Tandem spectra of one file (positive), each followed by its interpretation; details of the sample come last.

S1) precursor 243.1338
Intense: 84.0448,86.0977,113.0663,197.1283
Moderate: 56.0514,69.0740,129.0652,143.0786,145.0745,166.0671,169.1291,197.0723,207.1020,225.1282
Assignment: Neutral losses: CH2O2 to 197.1283. Fragments with one fitting formula: 86.0977 C5H12N+, 84.0448 C4H6NO+. Often a marker: 86.0977 (leucine or isoleucine immonium), 84.0448 (glutamate or glutamine fragment); isomers are possible. Tentative formulas, best first: C11H19N2O4+, score 0.90. The first would be C11H18N2O4 as [M+H]+. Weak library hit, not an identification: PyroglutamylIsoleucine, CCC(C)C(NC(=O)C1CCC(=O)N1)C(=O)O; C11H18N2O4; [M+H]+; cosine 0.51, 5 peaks. It comes off at 276 s.

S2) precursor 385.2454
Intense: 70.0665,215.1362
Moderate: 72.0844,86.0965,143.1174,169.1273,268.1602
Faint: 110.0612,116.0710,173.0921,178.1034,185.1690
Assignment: Ion formula probably C18H33N4O5+. A better scan would help confirm this. It comes off at 276 s.

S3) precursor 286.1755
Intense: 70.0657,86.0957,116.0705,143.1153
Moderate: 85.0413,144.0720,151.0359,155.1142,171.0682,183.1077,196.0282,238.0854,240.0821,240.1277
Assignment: Ion formula probably C13H24N3O4+. This spectrum alone may not be enough to confirm it. It comes off at 282 s.

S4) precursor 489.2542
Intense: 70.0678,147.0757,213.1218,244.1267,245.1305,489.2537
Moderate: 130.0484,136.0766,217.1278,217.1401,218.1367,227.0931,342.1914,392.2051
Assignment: Possibly a dimer of the ion at 245.1305. Fragments with one fitting formula: 147.0757 C5H11N2O3+, 136.0766 C8H10NO+. No confident formula. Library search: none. It comes off at 282 s.

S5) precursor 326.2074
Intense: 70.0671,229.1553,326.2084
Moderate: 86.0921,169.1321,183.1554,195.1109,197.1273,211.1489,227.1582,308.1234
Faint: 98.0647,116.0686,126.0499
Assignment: Composition C16H28N3O4+; not identified further. A better scan would help confirm this. It comes off at 283 s.

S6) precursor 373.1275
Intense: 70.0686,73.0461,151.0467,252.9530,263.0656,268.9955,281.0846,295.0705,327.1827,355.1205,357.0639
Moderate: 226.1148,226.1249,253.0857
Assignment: Ion formula probably C20H21O7+. A better scan would help confirm this. Much of the strong signal is not assigned to this ion. It comes off at 284 s.

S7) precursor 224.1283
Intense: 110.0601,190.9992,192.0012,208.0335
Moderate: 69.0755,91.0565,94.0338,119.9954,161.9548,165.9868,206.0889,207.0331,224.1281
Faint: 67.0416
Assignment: Ion formula probably C12H18NO3+. Much of the strong signal is not assigned to this ion. It comes off at 286 s.

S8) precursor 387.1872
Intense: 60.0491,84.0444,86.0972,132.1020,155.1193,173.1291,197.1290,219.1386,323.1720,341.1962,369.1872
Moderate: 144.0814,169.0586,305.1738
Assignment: Neutral losses: CH2O2 + H2O to 323.1720. Ion formula probably C16H27N4O7+. It comes off at 286 s.

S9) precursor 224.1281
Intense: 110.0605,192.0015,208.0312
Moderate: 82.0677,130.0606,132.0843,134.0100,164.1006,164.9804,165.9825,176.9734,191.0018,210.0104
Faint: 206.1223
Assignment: Ion formula probably C12H18NO3+. Much of the strong signal is not assigned to this ion. It comes off at 288 s.

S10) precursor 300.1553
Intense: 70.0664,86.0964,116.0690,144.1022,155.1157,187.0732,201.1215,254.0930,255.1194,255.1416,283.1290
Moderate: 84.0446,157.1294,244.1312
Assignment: Neutral losses: NH3 to 283.1290. Ion formula probably C13H22N3O5+. A better scan would help confirm this. It comes off at 288 s.

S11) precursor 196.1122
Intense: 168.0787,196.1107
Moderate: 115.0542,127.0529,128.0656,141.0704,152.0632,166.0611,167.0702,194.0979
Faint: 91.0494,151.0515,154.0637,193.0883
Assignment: Fragments with one fitting formula: 141.0704 C11H9+, 115.0542 C9H7+. No confident formula. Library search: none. It comes off at 292 s.

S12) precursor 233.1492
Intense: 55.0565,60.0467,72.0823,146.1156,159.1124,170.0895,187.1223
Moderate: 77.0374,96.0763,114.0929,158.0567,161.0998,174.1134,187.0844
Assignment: Composition C10H21N2O4+; not identified further. A better scan would help confirm this. Much of the strong signal is not assigned to this ion. It comes off at 292 s.

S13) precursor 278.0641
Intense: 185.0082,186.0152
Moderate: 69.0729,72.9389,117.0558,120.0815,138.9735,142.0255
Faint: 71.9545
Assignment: Fragments with one fitting formula: 120.0815 C8H10N+. Often a marker: 120.0815 (phenylalanine immonium); isomers are possible. Tentative formulas, best first: C13H12NO6+, score 0.62. The first would be C13H11NO6 as [M+H]+. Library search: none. It comes off at 292 s.

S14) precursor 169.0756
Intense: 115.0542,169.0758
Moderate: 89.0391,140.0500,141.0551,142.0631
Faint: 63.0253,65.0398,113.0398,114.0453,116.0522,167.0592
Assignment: Likely 5-Carboline, c1ccc2c(c1)[nH]c1ccncc12 or a close isomer (C11H8N2, [M+H]+). Likely class: Indoles and derivatives. It comes off at 293 s.
Structure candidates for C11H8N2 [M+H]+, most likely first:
- Norharman, c1ccc2c(c1)[nH]c1cnccc12 (0.30)
- 5-Carboline, c1ccc2c(c1)[nH]c1ccncc12 (0.05)
- none of these (0.65)

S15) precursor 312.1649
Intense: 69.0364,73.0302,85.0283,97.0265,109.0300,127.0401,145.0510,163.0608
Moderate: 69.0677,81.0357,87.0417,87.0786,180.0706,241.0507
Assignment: Fragments with one fitting formula: 85.0283 C4H5O2+. No confident formula. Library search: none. It comes off at 295 s.

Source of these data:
Source given for the study: vinegar
Instrument: Agilent 5977B,  TripleTOF5600
Material: commercial vinegar
Dataset: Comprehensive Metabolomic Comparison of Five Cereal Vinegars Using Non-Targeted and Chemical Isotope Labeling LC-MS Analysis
